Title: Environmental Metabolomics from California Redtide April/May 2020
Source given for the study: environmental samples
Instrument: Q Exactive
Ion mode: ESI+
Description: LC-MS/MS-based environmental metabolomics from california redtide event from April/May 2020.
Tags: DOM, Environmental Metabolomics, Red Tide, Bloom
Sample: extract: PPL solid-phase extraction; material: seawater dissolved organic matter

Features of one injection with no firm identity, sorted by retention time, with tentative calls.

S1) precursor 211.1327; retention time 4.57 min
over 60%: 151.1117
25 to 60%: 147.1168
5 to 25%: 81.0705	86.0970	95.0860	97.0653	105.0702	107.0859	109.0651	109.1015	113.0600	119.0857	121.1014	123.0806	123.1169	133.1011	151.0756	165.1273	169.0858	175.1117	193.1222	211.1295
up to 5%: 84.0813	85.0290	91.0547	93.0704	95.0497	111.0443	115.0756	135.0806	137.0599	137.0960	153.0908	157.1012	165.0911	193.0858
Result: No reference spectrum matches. No formula scored well. Neutral losses: H2O to 193.1222, 2 H2O to 175.1117, C2H4O2 to 151.1117, CH2O2 + H2O to 147.1168. Small ions: 165.1273 C11H17O+, 151.1117 C10H15O+, 147.1168 C11H15+, 123.1169 C9H15+, 123.0806 C8H11O+, 119.0857 C9H11+, 113.0600 C6H9O2+, 109.1015 C8H13+, 109.0651 C7H9O+, 107.0859 C8H11+, 105.0702 C8H9+, 97.0653 C6H9O+, 95.0860 C7H11+, 86.0970 C5H12N+, 81.0705 C6H9+.

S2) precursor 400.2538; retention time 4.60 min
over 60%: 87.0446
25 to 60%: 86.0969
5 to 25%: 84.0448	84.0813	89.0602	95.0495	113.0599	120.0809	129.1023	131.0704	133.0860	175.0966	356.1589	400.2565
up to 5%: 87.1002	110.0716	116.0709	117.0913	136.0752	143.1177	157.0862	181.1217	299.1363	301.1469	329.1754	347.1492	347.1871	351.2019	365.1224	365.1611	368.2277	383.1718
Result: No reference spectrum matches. Formula candidates: C17H38NO9+, score 0.45. Small ions: 131.0704 C6H11O3+, 129.1023 C6H13N2O+, 120.0809 C8H10N+, 113.0599 C6H9O2+, 95.0495 C6H7O+, 89.0602 C4H9O2+, 87.0446 C4H7O2+, 86.0969 C5H12N+, 84.0813 C5H10N+, 84.0448 C4H6NO+. Often a marker: 89.0602 (polyethylene glycol unit), 86.0969 (leucine or isoleucine immonium); isomers are possible.

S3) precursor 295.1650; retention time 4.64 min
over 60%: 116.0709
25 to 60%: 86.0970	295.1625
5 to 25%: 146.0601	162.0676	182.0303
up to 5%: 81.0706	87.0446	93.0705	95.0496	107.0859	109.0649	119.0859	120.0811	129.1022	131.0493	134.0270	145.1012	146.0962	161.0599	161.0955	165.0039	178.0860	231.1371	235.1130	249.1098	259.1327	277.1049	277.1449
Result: Tentative composition C15H23N2O4+. Another ion of the same compound would help confirm this. (p = 0.56).
Peak formulas, by exact mass: 86.0970 C5H12N+ | 87.0446 C4H7O2+ | 116.0709 C5H10NO2+ | 120.0811 C8H10N+ | 146.0601 C9H8NO+ | 146.0962 C10H12N+ | 295.1625 precursor

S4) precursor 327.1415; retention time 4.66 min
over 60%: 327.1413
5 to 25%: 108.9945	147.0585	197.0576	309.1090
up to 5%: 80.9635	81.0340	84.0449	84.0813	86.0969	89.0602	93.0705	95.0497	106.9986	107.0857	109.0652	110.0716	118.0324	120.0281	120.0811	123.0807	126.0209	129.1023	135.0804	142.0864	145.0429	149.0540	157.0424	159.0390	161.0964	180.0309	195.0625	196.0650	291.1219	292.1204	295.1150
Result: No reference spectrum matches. No formula scored well. Small ions: 129.1023 C6H13N2O+, 120.0811 C8H10N+, 110.0716 C5H8N3+, 109.0652 C7H9O+, 95.0497 C6H7O+, 89.0602 C4H9O2+, 86.0969 C5H12N+, 84.0813 C5H10N+. Often a marker: 86.0969 (leucine or isoleucine immonium); isomers are possible.

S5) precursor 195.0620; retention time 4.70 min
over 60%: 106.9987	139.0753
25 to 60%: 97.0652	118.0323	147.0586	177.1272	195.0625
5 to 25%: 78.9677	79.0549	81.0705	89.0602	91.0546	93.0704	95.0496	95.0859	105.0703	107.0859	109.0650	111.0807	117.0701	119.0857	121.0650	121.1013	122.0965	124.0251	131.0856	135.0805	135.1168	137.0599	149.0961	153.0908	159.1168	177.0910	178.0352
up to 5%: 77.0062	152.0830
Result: C6H15N2OS2+; most likely C6H14N2OS2 as [M+H]+. No structure assigned.

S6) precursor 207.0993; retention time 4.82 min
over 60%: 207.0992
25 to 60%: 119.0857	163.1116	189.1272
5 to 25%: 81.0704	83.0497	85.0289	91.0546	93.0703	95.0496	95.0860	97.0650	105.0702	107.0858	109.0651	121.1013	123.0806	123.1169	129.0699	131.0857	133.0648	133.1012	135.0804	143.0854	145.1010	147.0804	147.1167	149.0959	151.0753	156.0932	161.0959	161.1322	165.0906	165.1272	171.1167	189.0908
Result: C10H16NaO3+; most likely C10H16O3 as [M+Na]+. No structure assigned. Another ion of the same compound would help confirm this. (p = 0.88).
Peak formulas, by exact mass: 81.0704 C6H9+ | 83.0497 C5H7O+ | 85.0289 C4H5O2+ | 91.0546 C7H7+ | 93.0703 C7H9+ | 95.0496 C6H7O+ | 95.0860 C7H11+ | 97.0650 C6H9O+ | 105.0702 C8H9+ | 107.0858 C8H11+ | 109.0651 C7H9O+ (loss of C3H7NaO2) | 119.0857 C9H11+ (loss of CH5NaO3) | 123.0806 C8H11O+ (loss of C2H5NaO2) | 123.1169 C9H15+ (loss of CHNaO3) | 129.0699 C10H9+ (loss of H7NaO3) | 131.0857 C10H11+ (loss of H5NaO3) | 133.0648 C9H9O+ (loss of CH7NaO2) | 135.0804 C9H11O+ (loss of CH5NaO2) | 147.0804 C10H11O+ (loss of H5NaO2) | 149.0959 C10H13O+ (loss of H3NaO2) | 151.0753 C9H11O2+ (loss of CH5NaO) | 165.0906 C10H13O2+ (loss of H3NaO) | 207.0992 precursor

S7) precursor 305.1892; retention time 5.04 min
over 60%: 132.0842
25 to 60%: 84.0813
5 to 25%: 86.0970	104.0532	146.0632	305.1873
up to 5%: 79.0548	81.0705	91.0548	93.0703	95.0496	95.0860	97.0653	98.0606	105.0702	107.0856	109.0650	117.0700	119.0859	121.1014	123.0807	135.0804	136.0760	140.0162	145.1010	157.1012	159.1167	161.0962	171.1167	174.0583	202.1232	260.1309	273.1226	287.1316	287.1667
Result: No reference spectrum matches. Formula candidates: C14H29N2O3S+, score 0.36. Small ions: 86.0970 C5H12N+, 84.0813 C5H10N+. Often a marker: 84.0813 (lysine or pipecolate immonium); isomers are possible.

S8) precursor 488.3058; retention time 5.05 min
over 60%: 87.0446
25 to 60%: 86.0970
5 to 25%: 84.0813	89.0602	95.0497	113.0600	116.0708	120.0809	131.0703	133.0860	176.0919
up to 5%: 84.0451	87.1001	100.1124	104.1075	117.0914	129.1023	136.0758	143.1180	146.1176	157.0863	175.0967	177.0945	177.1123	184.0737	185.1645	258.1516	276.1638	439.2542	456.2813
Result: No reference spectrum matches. Formula candidates: C21H46NO11+, score 0.84. Assuming C21H46NO11+: fragments: 456.2813 C20H42NO10+, 176.0919 C7H14NO4+, 175.0967 C8H15O4+, 131.0703 C6H11O3+, 113.0600 C6H9O2+, 95.0497 C6H7O+, 89.0602 C4H9O2+, 87.0446 C4H7O2+.

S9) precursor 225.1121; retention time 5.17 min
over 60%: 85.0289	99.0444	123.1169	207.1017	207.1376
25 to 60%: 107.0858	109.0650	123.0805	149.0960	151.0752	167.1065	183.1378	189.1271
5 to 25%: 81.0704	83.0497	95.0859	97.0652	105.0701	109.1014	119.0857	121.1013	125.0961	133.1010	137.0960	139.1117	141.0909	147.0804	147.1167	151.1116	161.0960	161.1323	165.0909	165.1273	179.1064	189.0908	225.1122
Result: Composition C12H17O4+; not identified further. (p = 0.99).
Peak formulas, by exact mass: 81.0704 C6H9+ | 83.0497 C5H7O+ | 85.0289 C4H5O2+ | 95.0859 C7H11+ | 97.0652 C6H9O+ | 99.0444 C5H7O2+ | 105.0701 C8H9+ | 107.0858 C8H11+ | 109.0650 C7H9O+ | 109.1014 C8H13+ | 119.0857 C9H11+ | 123.0805 C8H11O+ | 123.1169 C9H15+ | 125.0961 C8H13O+ | 137.0960 C9H13O+ (loss of C3H4O3) | 139.1117 C9H15O+ (loss of C3H2O3) | 141.0909 C8H13O2+ (loss of C4H4O2) | 147.0804 C10H11O+ (loss of C2H6O3) | 147.1167 C11H15+ (loss of CH2O4) | 149.0960 C10H13O+ (loss of C2H4O3) | 151.0752 C9H11O2+ (loss of C3H6O2) | 151.1116 C10H15O+ (loss of C2H2O3) | 161.0960 C11H13O+ (loss of CH2O2 + H2O) | 165.0909 C10H13O2+ (loss of C2H4O2) | 167.1065 C10H15O2+ (loss of C2H2O2) | 179.1064 C11H15O2+ (loss of CH2O2) | 189.0908 C12H13O2+ (loss of 2 H2O) | 207.1017 C12H15O3+ (loss of H2O) | 225.1122 precursor

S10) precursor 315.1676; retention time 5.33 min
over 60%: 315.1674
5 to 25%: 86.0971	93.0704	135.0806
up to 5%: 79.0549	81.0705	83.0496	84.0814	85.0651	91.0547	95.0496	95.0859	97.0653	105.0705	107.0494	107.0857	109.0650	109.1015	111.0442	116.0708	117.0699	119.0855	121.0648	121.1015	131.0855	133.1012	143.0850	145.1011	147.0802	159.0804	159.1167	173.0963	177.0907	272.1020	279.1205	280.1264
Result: C16H24N2NaO3+; most likely C16H24N2O3 as [M+Na]+. No structure assigned. Another ion of the same compound would help confirm this. (p = 0.90).
Peak formulas, by exact mass: 79.0549 C6H7+ | 81.0705 C6H9+ | 83.0496 C5H7O+ | 84.0814 C5H10N+ | 85.0651 C5H9O+ | 86.0971 C5H12N+ | 91.0547 C7H7+ | 93.0704 C7H9+ | 95.0496 C6H7O+ | 95.0859 C7H11+ | 97.0653 C6H9O+ | 105.0705 C8H9+ | 107.0494 C7H7O+ | 107.0857 C8H11+ | 109.0650 C7H9O+ | 109.1015 C8H13+ | 111.0442 C6H7O2+ | 116.0708 C5H10NO2+ | 117.0699 C9H9+ | 119.0855 C9H11+ | 121.0648 C8H9O+ | 131.0855 C10H11+ | 135.0806 C9H11O+ | 143.0850 C11H11+ | 145.1011 C11H13+ | 147.0802 C10H11O+ | 159.0804 C11H11O+ | 159.1167 C12H15+ | 173.0963 C12H13O+ | 177.0907 C11H13O2+ | 315.1674 precursor

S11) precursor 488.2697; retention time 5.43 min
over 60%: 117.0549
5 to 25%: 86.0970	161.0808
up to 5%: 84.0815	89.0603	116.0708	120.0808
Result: Tentatively COC(=O)COCCOCCOCCOCCOCCOCCOCCOCC(=O)OC or a related isomer (C20H38O12, [M+NH4]+). Class: Carboxylic acids and derivatives. (p = 0.50).
Ranked candidates for C20H38O12 [M+NH4]+: COC(=O)COCCOCCOCCOCCOCCOCCOCCOCC(=O)OC (0.10) | O=C(O)CCOCCOCCOCCOCCOCCOCCOCCOCCC(=O)O (0.09) | none of these (0.81)
Peak formulas, by exact mass: 117.0549 C5H9O3+ | 161.0808 C7H13O4+

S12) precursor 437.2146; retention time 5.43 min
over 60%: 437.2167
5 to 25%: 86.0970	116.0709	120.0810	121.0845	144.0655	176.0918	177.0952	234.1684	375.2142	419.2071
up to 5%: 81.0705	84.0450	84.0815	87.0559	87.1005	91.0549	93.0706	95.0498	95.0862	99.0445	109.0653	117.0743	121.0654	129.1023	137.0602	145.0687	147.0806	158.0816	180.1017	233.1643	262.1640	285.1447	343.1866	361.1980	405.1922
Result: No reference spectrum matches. No formula scored well. Small ions: 158.0816 C7H12NO3+, 144.0655 C6H10NO3+, 137.0602 C8H9O2+, 129.1023 C6H13N2O+, 121.0654 C8H9O+, 120.0810 C8H10N+, 116.0709 C5H10NO2+, 109.0653 C7H9O+, 99.0445 C5H7O2+, 95.0862 C7H11+, 95.0498 C6H7O+, 93.0706 C7H9+, 91.0549 C7H7+, 87.0559 C3H7N2O+, 86.0970 C5H12N+, 84.0815 C5H10N+, 84.0450 C4H6NO+, 81.0705 C6H9+. Often a marker: 120.0810 (phenylalanine immonium), 86.0970 (leucine or isoleucine immonium), 84.0450 (glutamate or glutamine fragment); isomers are possible.

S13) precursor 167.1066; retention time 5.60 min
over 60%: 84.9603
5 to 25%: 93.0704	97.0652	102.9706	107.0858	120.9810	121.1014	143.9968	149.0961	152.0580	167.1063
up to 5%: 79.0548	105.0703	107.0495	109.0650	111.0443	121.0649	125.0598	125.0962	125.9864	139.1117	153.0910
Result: C10H15O2+; most likely C10H14O2 as [M+H]+. No structure assigned. Some main peaks are unassigned, so the spectrum may be mixed.

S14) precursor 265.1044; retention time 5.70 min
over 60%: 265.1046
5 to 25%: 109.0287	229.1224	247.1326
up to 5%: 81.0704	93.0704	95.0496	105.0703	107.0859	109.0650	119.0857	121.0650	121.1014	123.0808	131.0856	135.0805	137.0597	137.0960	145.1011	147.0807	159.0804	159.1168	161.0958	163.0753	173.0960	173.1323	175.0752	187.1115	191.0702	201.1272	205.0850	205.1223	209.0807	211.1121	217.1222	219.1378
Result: Composition C12H18NaO5+; not identified further. Another ion of the same compound would help confirm this. (p = 0.96).
Peak formulas, by exact mass: 81.0704 C6H9+ | 93.0704 C7H9+ | 95.0496 C6H7O+ | 105.0703 C8H9+ | 107.0859 C8H11+ | 109.0287 C6H5O2+ | 109.0650 C7H9O+ | 119.0857 C9H11+ | 121.0650 C8H9O+ | 123.0808 C8H11O+ | 131.0856 C10H11+ | 135.0805 C9H11O+ | 137.0597 C8H9O2+ | 137.0960 C9H13O+ | 145.1011 C11H13+ | 147.0807 C10H11O+ | 159.0804 C11H11O+ | 161.0958 C11H13O+ | 163.0753 C10H11O2+ | 173.0960 C12H13O+ (loss of H5NaO4) | 175.0752 C11H11O2+ (loss of CH7NaO3) | 191.0702 C11H11O3+ (loss of CH7NaO2) | 209.0807 C11H13O4+ (loss of CH5NaO) | 265.1046 precursor

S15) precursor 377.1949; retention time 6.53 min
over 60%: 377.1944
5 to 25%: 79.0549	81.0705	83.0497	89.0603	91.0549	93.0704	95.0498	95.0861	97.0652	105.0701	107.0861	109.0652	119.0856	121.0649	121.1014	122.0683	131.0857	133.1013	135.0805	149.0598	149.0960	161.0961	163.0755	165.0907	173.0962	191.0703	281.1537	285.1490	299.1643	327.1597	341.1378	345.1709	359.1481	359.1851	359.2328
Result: C21H29O6+; most likely C21H28O6 as [M+H]+. No structure assigned. (p = 0.84).
Peak formulas, by exact mass: 79.0549 C6H7+ | 81.0705 C6H9+ | 83.0497 C5H7O+ | 91.0549 C7H7+ | 93.0704 C7H9+ | 95.0498 C6H7O+ | 95.0861 C7H11+ | 97.0652 C6H9O+ | 105.0701 C8H9+ | 107.0861 C8H11+ | 109.0652 C7H9O+ | 119.0856 C9H11+ | 121.0649 C8H9O+ | 131.0857 C10H11+ | 135.0805 C9H11O+ | 149.0598 C9H9O2+ | 149.0960 C10H13O+ | 161.0961 C11H13O+ | 163.0755 C10H11O2+ | 165.0907 C10H13O2+ | 173.0962 C12H13O+ | 191.0703 C11H11O3+ | 281.1537 C19H21O2+ (loss of C2H8O4) | 285.1490 C18H21O3+ (loss of C3H8O3) | 299.1643 C19H23O3+ (loss of C2H6O3) | 327.1597 C20H23O4+ (loss of CH6O2) | 345.1709 C20H25O5+ (loss of CH4O) | 359.1851 C21H27O5+ (loss of H2O) | 377.1944 precursor

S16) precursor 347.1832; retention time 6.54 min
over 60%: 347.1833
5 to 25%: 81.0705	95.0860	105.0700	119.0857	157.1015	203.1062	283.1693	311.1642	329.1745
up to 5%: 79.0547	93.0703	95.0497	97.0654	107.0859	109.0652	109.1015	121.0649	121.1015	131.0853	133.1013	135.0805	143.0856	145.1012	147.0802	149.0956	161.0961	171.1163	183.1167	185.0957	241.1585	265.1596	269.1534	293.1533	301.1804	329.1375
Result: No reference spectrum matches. No formula scored well. Small ions: 157.1015 C12H13+, 145.1012 C11H13+, 143.0856 C11H11+, 135.0805 C9H11O+, 131.0853 C10H11+, 121.0649 C8H9O+, 119.0857 C9H11+, 109.1015 C8H13+, 109.0652 C7H9O+, 107.0859 C8H11+, 105.0700 C8H9+, 97.0654 C6H9O+, 95.0860 C7H11+, 95.0497 C6H7O+, 93.0703 C7H9+, 81.0705 C6H9+, 79.0547 C6H7+.
